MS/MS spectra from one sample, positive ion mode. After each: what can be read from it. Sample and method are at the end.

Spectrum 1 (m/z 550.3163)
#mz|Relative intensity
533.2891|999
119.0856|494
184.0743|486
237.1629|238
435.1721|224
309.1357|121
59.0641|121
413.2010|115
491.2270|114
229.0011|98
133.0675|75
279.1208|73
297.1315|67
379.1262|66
Mass differences fit NH3 to 533.2891. By mass alone: 119.0856 C9H11+. Tentative formulas, best first: C28H49NNaO6S+ 0.12. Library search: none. Eluted at 104 s.

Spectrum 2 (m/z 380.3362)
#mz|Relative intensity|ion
195.1225|999|C8H19O5+ (loss of C12H27N)
363.3116|684|C20H43O5+ (loss of NH3)
380.3367|447|precursor
89.0609|169|
133.0862|157|
177.1118|56|
151.0972|35|
[M+NH4]+ of C20H42O5; probably 3,6,9,12-Tetraoxatetracosan-1-ol, CCCCCCCCCCCCOCCOCCOCCOCCO or a near isomer. Confidence 0.79. Eluted at 103 s.
Possible structures for C20H42O5 [M+NH4]+ (probability): 0.79 3,6,9,12-Tetraoxatetracosan-1-ol, CCCCCCCCCCCCOCCOCCOCCOCCO | 0.04 2-[2-[2-[2-(3-methylundecoxy)ethoxy]ethoxy]ethoxy]ethanol, CCCCCCCCC(C)CCOCCOCCOCCOCCO | 0.17 something else

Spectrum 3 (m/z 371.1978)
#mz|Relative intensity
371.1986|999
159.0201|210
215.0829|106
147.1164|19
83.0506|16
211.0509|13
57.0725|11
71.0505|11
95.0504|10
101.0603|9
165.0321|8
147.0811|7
Likely metal adduct ion. Confidence 0.51. Eluted at 73 s.

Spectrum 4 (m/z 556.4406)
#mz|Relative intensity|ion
556.4412|999|precursor
371.2282|482|C16H35O9+ (loss of C12H27N)
133.0862|111|C6H13O3+
539.4164|106|C28H59O9+ (loss of NH3)
521.4208|86|
498.3460|79|
177.1125|73|C8H17O4+
89.0613|54|
327.2007|26|C14H31O8+
503.4095|25|
221.1384|18|
497.3437|17|
283.1754|16|
526.3050|15|
[M+NH4]+ of C28H58O9; a weak lead is Octaethylene glycol monododecyl ether, CCCCCCCCCCCCOCCOCCOCCOCCOCCOCCOCCOCCO or something close to it. Likely class: Organooxygen compounds. Confidence 0.60. Eluted at 94 s.
Possible structures for C28H58O9 [M+NH4]+ (probability): 0.60 Octaethylene glycol monododecyl ether, CCCCCCCCCCCCOCCOCCOCCOCCOCCOCCOCCOCCO | 0.03 CCCCCCCCCCC(C)OCCOCCOCCOCCOCCOCCOCCOCCO (in silico) | 0.37 something else

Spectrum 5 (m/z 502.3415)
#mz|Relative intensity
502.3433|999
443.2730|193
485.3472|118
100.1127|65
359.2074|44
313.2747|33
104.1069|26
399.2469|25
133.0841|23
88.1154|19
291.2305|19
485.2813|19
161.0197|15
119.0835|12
By mass alone: 104.1069 C5H14NO+, 100.1127 C6H14N+. Formula: undetermined. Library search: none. Eluted at 91 s.

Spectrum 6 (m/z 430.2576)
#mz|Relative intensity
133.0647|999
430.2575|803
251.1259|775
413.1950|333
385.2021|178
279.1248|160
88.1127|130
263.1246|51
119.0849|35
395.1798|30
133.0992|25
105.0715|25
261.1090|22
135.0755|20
Mass differences fit C2H7N to 385.2021. By mass alone: 88.1127 C5H14N+. Formula: undetermined. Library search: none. Eluted at 55 s.

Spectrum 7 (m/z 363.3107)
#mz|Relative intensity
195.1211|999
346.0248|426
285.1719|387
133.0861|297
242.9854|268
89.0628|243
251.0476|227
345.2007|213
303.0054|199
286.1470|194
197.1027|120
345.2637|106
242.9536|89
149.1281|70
By mass alone: 149.1281 C6H17N2O2+, 133.0861 C6H13O3+. Commonly read as 133.0861 (polyethylene glycol unit), though other structures fit. Formula: undetermined. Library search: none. Eluted at 103 s.

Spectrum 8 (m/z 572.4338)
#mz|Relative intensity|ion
256.3000|999|C17H38N+
257.3029|888|
572.4338|145|precursor
555.4110|23|
415.2515|21|
Best ion formula, uncertain: C28H62NO10+. A better scan would help confirm this. Confidence 0.79. Eluted at 63 s.

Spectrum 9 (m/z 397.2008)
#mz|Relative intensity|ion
397.2004|999|precursor
135.0803|278|C9H11O+
263.1272|271|C15H19O4+ (loss of C9H10O)
207.1006|253|C12H15O3+ (loss of C12H14O2)
119.0856|196|C9H11+
133.0647|140|C9H9O+
107.0854|122|C8H11+
199.1118|57|C14H15O+ (loss of C10H14O4)
149.0956|40|C10H13O+
145.1008|35|C11H13+
171.1161|33|C13H15+
101.0241|33|C4H5O3+
157.1006|32|C12H13+
129.0542|28|C6H9O3+
Best ion formula, uncertain: C24H29O5+. Confidence 0.58. Eluted at 69 s.
Possible structures for C24H30O6 [M+H-H2O]+ (probability): 0.10 Dimethyldibenzylidene sorbitol, Cc1ccc(C2OC3COC(c4ccc(C)c(C)c4)OC3C(C(O)CO)O2)cc1C | 0.03 Cc1cc(C)cc(C2OC3COC(c4cc(C)cc(C)c4)OC3C(C(O)CO)O2)c1 | 0.87 something else

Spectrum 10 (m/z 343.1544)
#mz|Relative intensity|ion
163.0745|999|C10H11O2+ (loss of C10H12O3)
105.0339|283|C7H5O+
326.2339|62|
308.2616|52|
175.0172|29|
77.0403|27|
326.1472|22|
227.0462|21|
[M+H]+ of C20H22O5; best candidate, uncertain: Di(propylene glycol) dibenzoate, CC(COCC(C)OC(=O)c1ccccc1)OC(=O)c1ccccc1. Likely class: Benzene and substituted derivatives. Confidence 0.68. Eluted at 55 s.
Possible structures for C20H22O5 [M+H]+ (probability): 0.68 Di(propylene glycol) dibenzoate, CC(COCC(C)OC(=O)c1ccccc1)OC(=O)c1ccccc1 | 0.09 2-(2-benzoyloxypropoxy)propyl benzoate, CC(COC(=O)c1ccccc1)OCC(C)OC(=O)c1ccccc1 | 0.08 3-(3-benzoyloxypropoxy)propyl benzoate, O=C(OCCCOCCCOC(=O)c1ccccc1)c1ccccc1 | 0.08 2-(1-benzoyloxypropan-2-yloxy)propyl benzoate, CC(COC(=O)c1ccccc1)OC(C)COC(=O)c1ccccc1 | 0.07 something else

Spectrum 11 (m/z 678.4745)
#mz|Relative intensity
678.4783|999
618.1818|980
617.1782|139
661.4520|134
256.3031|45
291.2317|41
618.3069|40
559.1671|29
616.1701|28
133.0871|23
Best ion formula, uncertain: C35H68NO11+. Eluted at 76 s.

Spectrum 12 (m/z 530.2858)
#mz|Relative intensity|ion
389.2683|999|C24H37O4+ (loss of C2H8NO4P)
471.2458|396|
518.3094|83|
103.0371|77|
203.1804|73|C15H23+
269.2261|67|C20H29+
528.6306|62|
119.0861|62|C9H11+
513.2843|62|
485.2838|60|
133.1023|59|
100.1135|55|
189.1598|50|
470.1516|48|
Best ion formula, uncertain: C26H45NO8P+. A better scan would help confirm this. Confidence 0.71. Eluted at 86 s.

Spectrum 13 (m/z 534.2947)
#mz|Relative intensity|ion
534.2941|999|precursor
475.2192|178|C21H41KO7P+ (loss of C3H9N)
104.1079|42|C5H14NO+
493.1306|27|
517.3860|21|
475.2699|15|
517.2126|12|
184.0711|12|
517.2819|10|
221.1549|9|C14H21O2+
499.3680|8|
478.2455|8|
439.1302|8|
162.9467|7|
Tentatively the lipid LPC 16:0 (C24H50NO7P, [M+K]+). Another ion of the same compound would help confirm this. Confidence 0.69. Eluted at 102 s.

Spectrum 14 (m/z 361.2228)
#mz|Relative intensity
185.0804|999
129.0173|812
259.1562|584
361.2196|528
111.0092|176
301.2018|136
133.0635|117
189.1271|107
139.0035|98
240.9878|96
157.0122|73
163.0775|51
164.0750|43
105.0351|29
Mass differences fit C2H4O2 to 301.2018. Tentative formulas, best first: C19H29N4O3+ 0.21. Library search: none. Eluted at 88 s.

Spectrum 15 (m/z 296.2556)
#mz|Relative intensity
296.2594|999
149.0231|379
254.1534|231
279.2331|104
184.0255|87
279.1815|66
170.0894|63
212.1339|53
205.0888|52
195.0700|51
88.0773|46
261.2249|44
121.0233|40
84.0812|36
By mass alone: 84.0812 C5H10N+. Formula: undetermined. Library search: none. Eluted at 85 s.

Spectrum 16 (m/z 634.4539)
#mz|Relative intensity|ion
634.4508|999|precursor
617.4245|206|C33H61O10+ (loss of NH3)
617.1782|114|
291.2310|50|C19H31O2+ from *CCOCCOc1ccc(CCCCCCCCC)cc1
133.0859|25|C6H13O3+ from *CCOCCOCCO
491.2829|22|C24H43O10+ from *c1ccc(OCCOCCOCCOCCOCCOCCOCCOCCOCCO)cc1
177.1115|17|C8H17O4+ from *CCOCCOCCOCCO
335.2562|16|C21H35O3+ from *CCOCCOCCOc1ccc(CCCCCCCCC)cc1
247.2038|16|
88.1127|11|
89.0599|9|C4H9O2+ from *CCOCCO
221.1361|9|
573.3985|8|
558.1670|8|
Likely Nonoxynol-9, CCCCCCCCCc1ccc(OCCOCCOCCOCCOCCOCCOCCOCCOCCO)cc1 (C33H60O10, [M+NH4]+). Likely class: Phenol ethers. Confidence 0.73. Eluted at 84 s.
Possible structures for C33H60O10 [M+NH4]+ (probability): 0.73 Nonoxynol-9, CCCCCCCCCc1ccc(OCCOCCOCCOCCOCCOCCOCCOCCOCCO)cc1 | 0.06 CCC(C)CCC(CC)c1ccc(OCCOCCOCCOCCOCCOCCOCCOCCOCCO)cc1 | 0.05 CCC(C)CC(C)(CC)c1ccc(OCCOCCOCCOCCOCCOCCOCCOCCOCCO)cc1 | 0.04 CCCCCCC(C)(C)c1ccc(OCCOCCOCCOCCOCCOCCOCCOCCOCCO)cc1 | 0.12 something else

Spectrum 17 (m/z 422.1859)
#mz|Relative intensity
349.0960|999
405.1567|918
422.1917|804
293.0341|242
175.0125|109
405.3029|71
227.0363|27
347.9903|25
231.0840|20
Formula: undetermined. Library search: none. Eluted at 58 s.

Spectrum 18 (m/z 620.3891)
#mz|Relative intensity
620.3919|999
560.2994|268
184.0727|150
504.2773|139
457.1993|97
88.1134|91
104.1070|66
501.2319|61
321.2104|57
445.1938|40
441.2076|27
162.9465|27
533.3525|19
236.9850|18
Best ion formula, uncertain: C31H59NO9P+. A better scan would help confirm this. Eluted at 103 s.

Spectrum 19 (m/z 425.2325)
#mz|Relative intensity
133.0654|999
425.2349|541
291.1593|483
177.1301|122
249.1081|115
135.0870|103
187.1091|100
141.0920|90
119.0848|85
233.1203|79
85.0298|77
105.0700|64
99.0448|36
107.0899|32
By mass alone: 119.0848 C9H11+, 105.0700 C8H9+. Formula: undetermined. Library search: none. Eluted at 75 s.

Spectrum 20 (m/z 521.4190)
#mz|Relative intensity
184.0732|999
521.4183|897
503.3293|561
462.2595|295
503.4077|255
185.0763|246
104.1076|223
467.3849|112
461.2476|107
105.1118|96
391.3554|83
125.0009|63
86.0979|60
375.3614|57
Mass differences fit H2O to 503.4077. By mass alone: 104.1076 C5H14NO+. Commonly read as 104.1076 (choline), though other structures fit. Formula: undetermined. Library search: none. Eluted at 88 s.

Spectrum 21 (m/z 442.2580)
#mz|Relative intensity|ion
442.2584|999|precursor
119.0848|297|C9H11+
397.1982|293|
263.1266|190|C15H19O4+ (loss of C11H17NO)
135.0790|39|
133.0639|28|C9H9O+
159.1166|23|C12H15+
199.1107|16|C14H15O+
207.1040|16|
425.3585|10|
247.1322|9|
100.1112|9|
129.0545|9|
133.0986|9|
Best ion formula, uncertain: C26H36NO5+. Confidence 0.56. Eluted at 55 s.

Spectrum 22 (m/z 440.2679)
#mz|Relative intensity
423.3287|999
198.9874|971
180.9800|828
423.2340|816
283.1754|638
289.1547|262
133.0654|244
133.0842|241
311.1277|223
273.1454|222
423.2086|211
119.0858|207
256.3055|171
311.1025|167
By mass alone: 119.0858 C9H11+. Formula: undetermined. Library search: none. Eluted at 63 s.

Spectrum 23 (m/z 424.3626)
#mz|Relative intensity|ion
239.1493|999|C10H23O6+ (loss of C12H27N)
424.3638|765|precursor
407.3362|454|C22H47O6+ (loss of NH3)
133.0861|238|
89.0613|164|
177.1117|61|
407.2588|52|
151.0969|33|
195.1224|26|
[M+NH4]+ of C22H46O6; probably Laureth-5, CCCCCCCCCCCCOCCOCCOCCOCCOCCO or a near isomer. Confidence 0.78. Eluted at 100 s.
Possible structures for C22H46O6 [M+NH4]+ (probability): 0.78 Laureth-5, CCCCCCCCCCCCOCCOCCOCCOCCOCCO | 0.04 CCCCCCCCCCC(C)OCCOCCOCCOCCOCCO | 0.18 something else

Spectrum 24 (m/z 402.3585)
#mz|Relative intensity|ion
402.3551|999|precursor
283.2616|720|C18H35O2+ (loss of C5H13NO2)
343.1961|91|
282.1812|79|
88.1136|65|
385.3218|57|
343.1811|47|
344.2247|40|
281.1538|37|
133.0629|29|
367.3148|28|
84.0803|27|
281.1812|24|
343.2149|20|
Best ion formula, uncertain: C23H48NO4+. A better scan would help confirm this. Confidence 0.77. Eluted at 106 s.

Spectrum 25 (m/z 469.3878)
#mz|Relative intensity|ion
469.3881|999|precursor
415.3555|763|C28H47O2+ (loss of 3 H2O)
433.3669|625|C28H49O3+ (loss of 2 H2O)
349.1668|198|
291.2316|191|
451.3760|146|C28H51O4+ (loss of H2O)
397.3463|137|C28H45O+ (loss of H8O4)
367.3555|121|C24H47O2+ (loss of C4H6O3)
405.3694|70|
349.3474|70|C24H45O+ (loss of C4H8O4)
309.2472|45|
409.2283|40|
307.2592|38|
177.1302|37|
Likely formula C28H52O5 ([M+H]+, ion C28H53O5+). Confidence 0.86. Eluted at 88 s.

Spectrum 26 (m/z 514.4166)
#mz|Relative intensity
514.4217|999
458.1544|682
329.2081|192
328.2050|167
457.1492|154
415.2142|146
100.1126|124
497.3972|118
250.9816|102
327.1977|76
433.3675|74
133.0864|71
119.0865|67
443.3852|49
By mass alone: 133.0864 C6H13O3+, 100.1126 C6H14N+. Formula: undetermined. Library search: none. Eluted at 101 s.

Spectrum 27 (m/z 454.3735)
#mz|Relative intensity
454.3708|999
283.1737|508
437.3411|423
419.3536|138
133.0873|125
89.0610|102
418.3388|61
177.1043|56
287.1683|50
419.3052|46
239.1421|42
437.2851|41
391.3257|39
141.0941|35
Best ion formula, uncertain: C23H52NO7+. A better scan would help confirm this. Eluted at 78 s.

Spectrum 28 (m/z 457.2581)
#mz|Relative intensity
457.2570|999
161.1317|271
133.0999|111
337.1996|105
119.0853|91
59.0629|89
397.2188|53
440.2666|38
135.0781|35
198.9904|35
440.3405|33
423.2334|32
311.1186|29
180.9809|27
By mass alone: 161.1317 C12H17+, 119.0853 C9H11+. Formula: undetermined. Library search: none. Eluted at 55 s.

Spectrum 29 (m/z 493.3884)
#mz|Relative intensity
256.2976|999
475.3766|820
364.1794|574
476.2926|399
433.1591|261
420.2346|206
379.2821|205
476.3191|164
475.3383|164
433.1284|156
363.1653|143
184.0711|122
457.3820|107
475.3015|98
Best ion formula, uncertain: C30H53O5+. Eluted at 73 s.

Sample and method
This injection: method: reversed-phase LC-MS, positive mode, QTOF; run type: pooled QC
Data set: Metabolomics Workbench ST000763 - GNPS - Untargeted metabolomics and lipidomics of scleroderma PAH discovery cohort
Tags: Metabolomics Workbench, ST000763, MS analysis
